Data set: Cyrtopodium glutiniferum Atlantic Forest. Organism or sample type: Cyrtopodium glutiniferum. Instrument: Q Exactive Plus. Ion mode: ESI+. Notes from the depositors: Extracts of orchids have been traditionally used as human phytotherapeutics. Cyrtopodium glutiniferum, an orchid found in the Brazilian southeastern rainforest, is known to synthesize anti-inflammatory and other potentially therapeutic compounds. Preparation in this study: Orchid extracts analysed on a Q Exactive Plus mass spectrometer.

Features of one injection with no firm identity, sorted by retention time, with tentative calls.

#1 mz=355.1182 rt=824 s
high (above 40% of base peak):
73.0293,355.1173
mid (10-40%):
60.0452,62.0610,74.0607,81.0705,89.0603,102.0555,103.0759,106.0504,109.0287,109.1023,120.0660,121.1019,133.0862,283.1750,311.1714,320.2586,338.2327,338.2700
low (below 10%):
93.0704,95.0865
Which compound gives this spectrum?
Fragments with one fitting formula: 133.0862 C6H13O3+, 121.1019 C9H13+, 120.0660 C4H10NO3+, 109.0287 C6H5O2+, 106.0504 C3H8NO3+, 103.0759 C5H11O2+, 102.0555 C4H8NO2+, 93.0704 C7H9+, 89.0603 C4H9O2+, 81.0705 C6H9+, 74.0607 C3H8NO+. Possible markers: 89.0603 (polyethylene glycol unit).

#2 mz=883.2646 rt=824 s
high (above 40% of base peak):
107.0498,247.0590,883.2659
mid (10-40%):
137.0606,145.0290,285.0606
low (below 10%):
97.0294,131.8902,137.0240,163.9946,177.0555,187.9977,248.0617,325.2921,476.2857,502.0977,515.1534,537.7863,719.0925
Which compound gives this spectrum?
Fragments with one fitting formula: 137.0606 C8H9O2+, 107.0498 C7H7O+.

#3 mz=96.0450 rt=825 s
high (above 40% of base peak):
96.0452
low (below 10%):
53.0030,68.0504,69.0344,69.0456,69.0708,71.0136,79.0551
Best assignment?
Mass differences fit HCN to 69.0344, CO to 68.0504.

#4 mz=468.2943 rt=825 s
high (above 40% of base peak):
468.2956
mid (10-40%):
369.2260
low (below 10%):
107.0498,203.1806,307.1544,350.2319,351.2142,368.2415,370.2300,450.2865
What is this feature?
Likely formula C23H43NO7 ([M+Na]+, ion C23H43NNaO7+). This ion alone may not settle the call. (p = 0.73).
Peak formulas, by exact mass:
107.0498 C7H7O+
203.1806 C15H23+
350.2319 C18H33NNaO4+ loss of C5H10O3
369.2260 C18H34NaO6+ loss of C5H9NO
468.2956 C23H43NNaO7+ (precursor)

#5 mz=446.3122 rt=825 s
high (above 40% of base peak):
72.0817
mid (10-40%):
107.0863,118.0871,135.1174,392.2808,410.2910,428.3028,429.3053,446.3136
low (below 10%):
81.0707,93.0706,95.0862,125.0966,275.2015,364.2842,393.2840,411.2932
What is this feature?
Likely formula C23H43NO7 ([M+H]+, ion C23H44NO7+). (p = 0.78).
Peak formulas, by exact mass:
72.0817 C4H10N+
81.0707 C6H9+
93.0706 C7H9+
95.0862 C7H11+
107.0863 C8H11+
118.0871 C5H12NO2+
125.0966 C8H13O+
135.1174 C10H15+
392.2808 C23H38NO4+ loss of 3 H2O
428.3028 C23H42NO6+ loss of H2O
446.3136 C23H44NO7+ (precursor)

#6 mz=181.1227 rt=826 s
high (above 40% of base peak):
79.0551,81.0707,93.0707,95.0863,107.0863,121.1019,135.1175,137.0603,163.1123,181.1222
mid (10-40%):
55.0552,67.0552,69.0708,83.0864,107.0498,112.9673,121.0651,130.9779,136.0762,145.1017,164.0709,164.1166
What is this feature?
Likely formula C11H16O2 ([M+H]+, ion C11H17O2+). (p = 0.83).
Peak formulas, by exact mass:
55.0552 C4H7+ loss of C7H10O2
67.0552 C5H7+ loss of C6H10O2
69.0708 C5H9+ loss of C6H8O2
79.0551 C6H7+ loss of C5H10O2
81.0707 C6H9+ loss of C5H8O2
83.0864 C6H11+ loss of C5H6O2
93.0707 C7H9+ loss of C4H8O2
95.0863 C7H11+ loss of C4H6O2
107.0498 C7H7O+ loss of C4H10O
107.0863 C8H11+ loss of C3H6O2
121.0651 C8H9O+ loss of C3H8O
121.1019 C9H13+ loss of C2H4O2
135.1175 C10H15+ loss of CH2O2
137.0603 C8H9O2+ loss of C3H8
145.1017 C11H13+ loss of 2 H2O
163.1123 C11H15O+ loss of H2O
181.1222 C11H17O2+ (precursor)

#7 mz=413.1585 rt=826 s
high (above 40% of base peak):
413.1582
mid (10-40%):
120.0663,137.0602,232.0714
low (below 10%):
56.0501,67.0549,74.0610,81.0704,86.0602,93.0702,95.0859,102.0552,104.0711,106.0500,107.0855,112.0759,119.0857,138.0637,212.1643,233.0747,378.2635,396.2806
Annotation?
Likely formula C21H26O7 ([M+Na]+, ion C21H26NaO7+).

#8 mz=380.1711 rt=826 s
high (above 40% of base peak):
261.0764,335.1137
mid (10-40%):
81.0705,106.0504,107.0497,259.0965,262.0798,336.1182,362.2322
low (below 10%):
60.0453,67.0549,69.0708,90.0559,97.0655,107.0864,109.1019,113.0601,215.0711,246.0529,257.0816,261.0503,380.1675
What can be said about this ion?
Mass differences fit C2H7N to 335.1137. Tentative formulas, best first: C19H26NO7+, score 0.58. Assuming C19H26NO7+: main product ions: 335.1137 C17H19O7+, 261.0764 C14H13O5+, 215.0711 C13H11O3+, 113.0601 C6H9O2+, 109.1019 C8H13+, 107.0864 C8H11+, 107.0497 C7H7O+, 97.0655 C6H9O+, 81.0705 C6H9+, 69.0708 C5H9+, 67.0549 C5H7+.

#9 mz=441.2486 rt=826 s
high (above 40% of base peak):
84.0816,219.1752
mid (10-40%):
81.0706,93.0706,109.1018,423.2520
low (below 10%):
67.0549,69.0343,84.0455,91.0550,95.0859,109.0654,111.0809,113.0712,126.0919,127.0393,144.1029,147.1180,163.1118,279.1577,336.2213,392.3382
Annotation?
Fragments with one fitting formula: 147.1180 C11H15+, 144.1029 C7H14NO2+, 127.0393 C6H7O3+, 126.0919 C7H12NO+, 113.0712 C5H9N2O+, 111.0809 C7H11O+, 109.1018 C8H13+, 109.0654 C7H9O+, 95.0859 C7H11+, 93.0706 C7H9+, 91.0550 C7H7+, 84.0816 C5H10N+, 81.0706 C6H9+, 69.0343 C4H5O+, 67.0549 C5H7+. Possible markers: 84.0816 (lysine or pipecolate immonium).

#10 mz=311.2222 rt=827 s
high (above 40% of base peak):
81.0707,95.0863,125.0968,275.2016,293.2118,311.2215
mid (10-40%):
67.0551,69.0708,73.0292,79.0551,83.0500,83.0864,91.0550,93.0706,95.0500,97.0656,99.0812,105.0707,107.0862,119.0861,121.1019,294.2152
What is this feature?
Mass differences fit H2O to 293.2118, 2 H2O to 275.2016. Tentative formulas, best first: C18H31O4+, score 0.95. Assuming C18H31O4+: main product ions: 293.2118 C18H29O3+, 275.2016 C18H27O2+, 125.0968 C8H13O+, 121.1019 C9H13+, 119.0861 C9H11+, 107.0862 C8H11+, 105.0707 C8H9+, 99.0812 C6H11O+, 97.0656 C6H9O+, 95.0863 C7H11+, 95.0500 C6H7O+, 93.0706 C7H9+, 91.0550 C7H7+, 83.0864 C6H11+, 83.0500 C5H7O+, 81.0707 C6H9+, 79.0551 C6H7+, 73.0292 C3H5O2+, 69.0708 C5H9+, 67.0551 C5H7+.

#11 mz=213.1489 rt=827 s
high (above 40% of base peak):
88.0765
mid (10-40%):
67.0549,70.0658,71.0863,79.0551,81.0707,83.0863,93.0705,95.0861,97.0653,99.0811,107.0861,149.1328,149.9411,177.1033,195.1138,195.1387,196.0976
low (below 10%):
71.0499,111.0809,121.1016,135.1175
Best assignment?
Mass differences fit H2O to 195.1387, CH2O2 + H2O to 149.1328. Fragments with one fitting formula: 135.1175 C10H15+, 121.1016 C9H13+, 111.0809 C7H11O+, 107.0861 C8H11+, 99.0811 C6H11O+, 97.0653 C6H9O+, 95.0861 C7H11+, 93.0705 C7H9+, 83.0863 C6H11+, 81.0707 C6H9+, 79.0551 C6H7+, 71.0863 C5H11+, 71.0499 C4H7O+, 67.0549 C5H7+.

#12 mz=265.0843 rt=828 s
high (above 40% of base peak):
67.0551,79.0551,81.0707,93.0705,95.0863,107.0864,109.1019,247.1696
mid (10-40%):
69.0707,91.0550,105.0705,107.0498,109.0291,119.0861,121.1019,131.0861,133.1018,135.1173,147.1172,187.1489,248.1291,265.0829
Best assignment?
Best ion formula, uncertain: C12H18KO4+. This ion alone may not settle the call. (p = 0.66).
Peak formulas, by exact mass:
67.0551 C5H7+ loss of C7H11KO4
69.0707 C5H9+ loss of C7H9KO4
79.0551 C6H7+ loss of C6H11KO4
81.0707 C6H9+ loss of C6H9KO4
91.0550 C7H7+ loss of C5H11KO4
93.0705 C7H9+ loss of C5H9KO4
95.0863 C7H11+ loss of C5H7KO4
105.0705 C8H9+ loss of C4H9KO4
107.0498 C7H7O+ loss of C5H11KO3
107.0864 C8H11+ loss of C4H7KO4
109.0291 C6H5O2+ loss of C6H13KO2
109.1019 C8H13+ loss of C4H5KO4
119.0861 C9H11+ loss of C3H7KO4
121.1019 C9H13+ loss of C3H5KO4
131.0861 C10H11+ loss of C2H7KO4
133.1018 C10H13+ loss of C2H5KO4
135.1173 C10H15+ loss of C2H3KO4
147.1172 C11H15+ loss of CH3KO4
265.0829 C12H18KO4+ (precursor)

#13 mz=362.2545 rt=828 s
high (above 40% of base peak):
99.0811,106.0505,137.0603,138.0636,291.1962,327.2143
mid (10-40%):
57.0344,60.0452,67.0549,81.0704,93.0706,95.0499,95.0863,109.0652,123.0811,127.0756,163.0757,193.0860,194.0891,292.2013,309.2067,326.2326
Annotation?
Best ion formula, uncertain: C18H36NO6+. (p = 0.89).
Possible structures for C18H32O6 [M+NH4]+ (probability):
delta14-10-PhytoF, CCC(O)C=CC1OC(C(O)CCCCCCCC(=O)O)CC1O, p=0.14
delta14-9-PhytoF, CCC(O)C=CC(O)C1CC(O)C(CCCCCCCC(=O)O)O1, p=0.13
FA 18:2+4O, CCC(O)C1CC(O)C(C=CC(O)CCCCCCCC(=O)O)O1, p=0.11
none of these, p=0.62
Peak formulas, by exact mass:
57.0344 C3H5O+
60.0452 C2H6NO+
67.0549 C5H7+
81.0704 C6H9+
93.0706 C7H9+
95.0499 C6H7O+
95.0863 C7H11+
99.0811 C6H11O+
106.0505 C3H8NO3+
109.0652 C7H9O+
123.0811 C8H11O+
127.0756 C7H11O2+
137.0603 C8H9O2+
163.0757 C10H11O2+ loss of C8H25NO4
291.1962 C18H27O3+ loss of H9NO3
309.2067 C18H29O4+ loss of 2 H2O + NH3

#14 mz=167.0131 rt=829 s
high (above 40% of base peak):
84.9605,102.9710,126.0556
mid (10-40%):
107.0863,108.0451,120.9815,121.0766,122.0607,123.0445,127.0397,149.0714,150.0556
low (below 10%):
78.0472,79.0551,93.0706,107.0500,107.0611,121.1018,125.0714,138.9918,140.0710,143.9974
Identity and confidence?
Probably not a sample metabolite as such: calcium adduct ion, CaC5H7N2O2+. (p = 0.65)

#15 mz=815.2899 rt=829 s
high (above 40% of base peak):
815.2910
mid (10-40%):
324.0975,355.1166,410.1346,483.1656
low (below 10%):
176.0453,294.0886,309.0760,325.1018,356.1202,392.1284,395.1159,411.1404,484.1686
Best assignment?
Best ion formula, uncertain: C42H48NaO15+. (p = 0.54).
Peak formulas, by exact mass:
176.0453 C8H9NaO3+•
309.0760 C16H14NaO5+
355.1166 C18H20NaO6+
483.1656 C24H28NaO9+
815.2910 C42H48NaO15+ (precursor)

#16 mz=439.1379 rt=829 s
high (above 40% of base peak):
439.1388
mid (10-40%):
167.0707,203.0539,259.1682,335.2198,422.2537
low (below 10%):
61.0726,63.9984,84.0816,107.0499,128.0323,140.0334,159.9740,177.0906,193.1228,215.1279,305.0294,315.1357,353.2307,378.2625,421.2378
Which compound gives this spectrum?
Fragments with one fitting formula: 107.0499 C7H7O+, 84.0816 C5H10N+. Possible markers: 84.0816 (lysine or pipecolate immonium).

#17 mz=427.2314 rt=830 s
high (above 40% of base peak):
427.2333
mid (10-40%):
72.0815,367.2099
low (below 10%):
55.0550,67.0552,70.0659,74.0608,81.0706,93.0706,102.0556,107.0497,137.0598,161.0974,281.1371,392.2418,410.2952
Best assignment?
Fragments with one fitting formula: 107.0497 C7H7O+, 102.0556 C4H8NO2+, 93.0706 C7H9+, 81.0706 C6H9+, 74.0608 C3H8NO+, 72.0815 C4H10N+, 70.0659 C4H8N+, 55.0550 C4H7+. Possible markers: 70.0659 (proline immonium).

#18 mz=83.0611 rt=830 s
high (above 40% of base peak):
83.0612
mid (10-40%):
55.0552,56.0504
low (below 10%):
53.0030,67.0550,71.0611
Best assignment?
Best ion formula, uncertain: C4H7N2+. (p = 0.83).
Possible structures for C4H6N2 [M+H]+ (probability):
Fomepizole, Cc1cn[nH]c1, p=0.09
4-methylimidazole, Cc1cnc[nH]1, p=0.07
1-Methylimidazole, Cn1ccnc1, p=0.05
2-Methylimidazole, Cc1ncc[nH]1, p=0.04
none of these, p=0.75
Peak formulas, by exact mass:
56.0504 C3H6N+ loss of HCN
83.0612 C4H7N2+ (precursor)

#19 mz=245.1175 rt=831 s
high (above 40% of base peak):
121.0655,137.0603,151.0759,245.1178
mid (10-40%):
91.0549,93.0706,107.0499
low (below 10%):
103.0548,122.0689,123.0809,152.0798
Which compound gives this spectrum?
[M+H]+ of C15H16O3; a weak lead is Batatasin IV, COc1cc(O)cc(CCc2ccccc2O)c1 or something close to it. Class: Stilbenes. (p = 0.65).
Possible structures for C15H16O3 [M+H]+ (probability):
Batatasin IV, COc1cc(O)cc(CCc2ccccc2O)c1, p=0.32
batatasin III, COc1cc(O)cc(CCc2cccc(O)c2)c1, p=0.19
none of these, p=0.49
Peak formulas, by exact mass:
91.0549 C7H7+ loss of C8H10O3
93.0706 C7H9+ loss of C8H8O3
103.0548 C8H7+ loss of C7H10O3
107.0499 C7H7O+ loss of C8H10O2
121.0655 C8H9O+ loss of C7H8O2
123.0809 C8H11O+ loss of C7H6O2
137.0603 C8H9O2+ loss of C7H8O
151.0759 C9H11O2+ loss of C6H6O
245.1178 C15H17O3+ (precursor)

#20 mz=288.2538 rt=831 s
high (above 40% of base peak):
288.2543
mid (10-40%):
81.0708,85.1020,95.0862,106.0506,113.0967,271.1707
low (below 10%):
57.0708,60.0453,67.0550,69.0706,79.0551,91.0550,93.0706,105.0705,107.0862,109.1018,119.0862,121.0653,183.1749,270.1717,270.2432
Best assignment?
Best ion formula, uncertain: C16H34NO3+. (p = 0.65).
Peak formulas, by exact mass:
57.0708 C4H9+
60.0453 C2H6NO+
67.0550 C5H7+
69.0706 C5H9+
79.0551 C6H7+
81.0708 C6H9+
85.1020 C6H13+
91.0550 C7H7+ loss of C9H27NO3
93.0706 C7H9+ loss of C9H25NO3
95.0862 C7H11+ loss of C9H23NO3
105.0705 C8H9+ loss of C8H25NO3
106.0506 C3H8NO3+ loss of C13H26
107.0862 C8H11+ loss of C8H23NO3
109.1018 C8H13+ loss of C8H21NO3
113.0967 C7H13O+ loss of C9H21NO2
119.0862 C9H11+ loss of C7H23NO3
121.0653 C8H9O+ loss of C8H25NO2
183.1749 C12H23O+ loss of C4H11NO2
288.2543 C16H34NO3+ (precursor)

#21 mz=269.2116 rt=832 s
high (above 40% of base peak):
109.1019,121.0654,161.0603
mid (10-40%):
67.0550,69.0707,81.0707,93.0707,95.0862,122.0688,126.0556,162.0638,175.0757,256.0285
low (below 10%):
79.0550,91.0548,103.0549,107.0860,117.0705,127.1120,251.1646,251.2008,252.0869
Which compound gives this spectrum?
Best ion formula, uncertain: C16H29O3+. (p = 0.78).
Peak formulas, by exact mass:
67.0550 C5H7+
69.0707 C5H9+
79.0550 C6H7+ loss of C10H22O3
81.0707 C6H9+ loss of C10H20O3
91.0548 C7H7+ loss of C9H22O3
93.0707 C7H9+ loss of C9H20O3
95.0862 C7H11+ loss of C9H18O3
103.0549 C8H7+ loss of C8H22O3
107.0860 C8H11+ loss of C8H18O3
109.1019 C8H13+ loss of C8H16O3
117.0705 C9H9+ loss of C7H20O3
121.0654 C8H9O+ loss of C8H20O2
127.1120 C8H15O+ loss of C8H14O2

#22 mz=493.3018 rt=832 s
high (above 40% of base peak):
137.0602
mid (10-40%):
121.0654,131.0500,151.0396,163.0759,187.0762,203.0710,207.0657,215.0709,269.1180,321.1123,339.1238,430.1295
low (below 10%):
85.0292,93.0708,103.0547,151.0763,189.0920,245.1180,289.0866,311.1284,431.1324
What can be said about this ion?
Fragments with one fitting formula: 151.0763 C9H11O2+, 121.0654 C8H9O+, 103.0547 C8H7+, 93.0708 C7H9+, 85.0292 C4H5O2+.
